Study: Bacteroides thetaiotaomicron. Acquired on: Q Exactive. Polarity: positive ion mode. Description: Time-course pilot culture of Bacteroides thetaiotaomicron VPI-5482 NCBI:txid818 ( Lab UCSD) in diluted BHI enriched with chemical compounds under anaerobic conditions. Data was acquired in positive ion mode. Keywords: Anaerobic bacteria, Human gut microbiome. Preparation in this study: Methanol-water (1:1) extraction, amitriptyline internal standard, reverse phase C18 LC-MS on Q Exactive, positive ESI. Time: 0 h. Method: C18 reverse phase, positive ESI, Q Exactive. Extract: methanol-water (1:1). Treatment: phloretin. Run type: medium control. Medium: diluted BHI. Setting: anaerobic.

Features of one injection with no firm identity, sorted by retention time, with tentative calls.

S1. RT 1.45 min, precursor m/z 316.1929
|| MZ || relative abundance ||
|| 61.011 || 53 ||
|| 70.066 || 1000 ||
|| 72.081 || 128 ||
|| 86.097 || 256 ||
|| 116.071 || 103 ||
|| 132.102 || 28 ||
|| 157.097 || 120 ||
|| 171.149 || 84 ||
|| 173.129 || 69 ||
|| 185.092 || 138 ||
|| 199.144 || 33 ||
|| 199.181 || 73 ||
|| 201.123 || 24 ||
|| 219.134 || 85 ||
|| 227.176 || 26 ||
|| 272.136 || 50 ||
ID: By mass alone: 116.071 C5H10NO2+, 86.097 C5H12N+, 72.081 C4H10N+, 70.066 C4H8N+. Commonly read as 86.097 (leucine or isoleucine immonium), 70.066 (proline immonium), though other structures fit.

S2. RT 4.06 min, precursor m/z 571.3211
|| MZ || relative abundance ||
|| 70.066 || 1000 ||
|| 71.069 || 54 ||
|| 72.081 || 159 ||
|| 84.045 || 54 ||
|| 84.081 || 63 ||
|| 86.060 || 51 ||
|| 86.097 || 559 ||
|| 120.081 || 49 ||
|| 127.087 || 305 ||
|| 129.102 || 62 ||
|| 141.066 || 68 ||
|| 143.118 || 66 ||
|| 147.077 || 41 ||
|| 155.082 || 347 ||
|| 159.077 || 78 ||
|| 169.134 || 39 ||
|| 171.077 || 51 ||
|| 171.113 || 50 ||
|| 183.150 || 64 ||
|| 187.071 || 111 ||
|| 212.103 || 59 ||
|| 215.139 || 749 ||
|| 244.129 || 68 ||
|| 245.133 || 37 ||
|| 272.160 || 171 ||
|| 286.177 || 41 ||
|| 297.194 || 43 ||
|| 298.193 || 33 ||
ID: Tentative formulas, best first: C32H47N2O5S+ (score 0.20, explains 91%). By mass alone: 171.113 C8H15N2O2+, 171.077 C7H11N2O3+, 159.077 C6H11N2O3+, 155.082 C7H11N2O2+, 143.118 C7H15N2O+, 141.066 C6H9N2O2+, 129.102 C6H13N2O+, 127.087 C6H11N2O+, 86.097 C5H12N+, 86.060 C4H8NO+, 84.081 C5H10N+, 84.045 C4H6NO+, 72.081 C4H10N+, 70.066 C4H8N+. Commonly read as 86.097 (leucine or isoleucine immonium), 70.066 (proline immonium), though other structures fit.

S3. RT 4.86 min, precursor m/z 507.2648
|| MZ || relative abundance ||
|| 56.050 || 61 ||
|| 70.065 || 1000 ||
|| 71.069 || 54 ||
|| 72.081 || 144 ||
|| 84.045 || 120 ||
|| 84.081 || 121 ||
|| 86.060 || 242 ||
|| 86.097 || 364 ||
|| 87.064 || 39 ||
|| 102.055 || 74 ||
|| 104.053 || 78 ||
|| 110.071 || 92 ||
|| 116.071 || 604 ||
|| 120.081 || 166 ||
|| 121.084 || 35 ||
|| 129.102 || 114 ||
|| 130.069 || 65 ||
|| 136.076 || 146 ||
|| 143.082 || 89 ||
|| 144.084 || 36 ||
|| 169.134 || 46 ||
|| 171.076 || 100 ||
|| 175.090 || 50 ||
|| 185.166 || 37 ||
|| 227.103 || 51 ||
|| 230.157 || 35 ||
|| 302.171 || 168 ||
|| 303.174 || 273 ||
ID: Best ion formula, uncertain: C24H36N5O7+. The selected precursor is its M+1 isotope peak.

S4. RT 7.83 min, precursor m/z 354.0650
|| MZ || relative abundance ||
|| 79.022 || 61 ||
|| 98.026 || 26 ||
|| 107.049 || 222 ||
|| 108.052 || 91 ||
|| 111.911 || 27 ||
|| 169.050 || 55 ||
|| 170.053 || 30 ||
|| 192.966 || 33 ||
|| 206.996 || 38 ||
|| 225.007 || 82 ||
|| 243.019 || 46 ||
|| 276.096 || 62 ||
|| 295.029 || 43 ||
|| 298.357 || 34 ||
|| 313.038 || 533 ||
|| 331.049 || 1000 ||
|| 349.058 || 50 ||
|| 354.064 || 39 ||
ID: By mass alone: 169.050 C8H9O4+, 107.049 C7H7O+.

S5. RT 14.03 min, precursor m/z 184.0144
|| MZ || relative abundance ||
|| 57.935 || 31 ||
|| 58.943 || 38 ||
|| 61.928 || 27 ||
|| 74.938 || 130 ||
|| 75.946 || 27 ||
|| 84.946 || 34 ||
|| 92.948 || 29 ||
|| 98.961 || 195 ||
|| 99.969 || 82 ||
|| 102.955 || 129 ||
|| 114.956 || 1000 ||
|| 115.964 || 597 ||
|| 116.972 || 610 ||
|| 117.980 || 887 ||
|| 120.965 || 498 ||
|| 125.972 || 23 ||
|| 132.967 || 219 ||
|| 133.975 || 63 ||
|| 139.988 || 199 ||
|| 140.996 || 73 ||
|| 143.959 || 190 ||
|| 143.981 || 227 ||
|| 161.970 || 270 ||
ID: Likely inorganic or metal-containing ion.
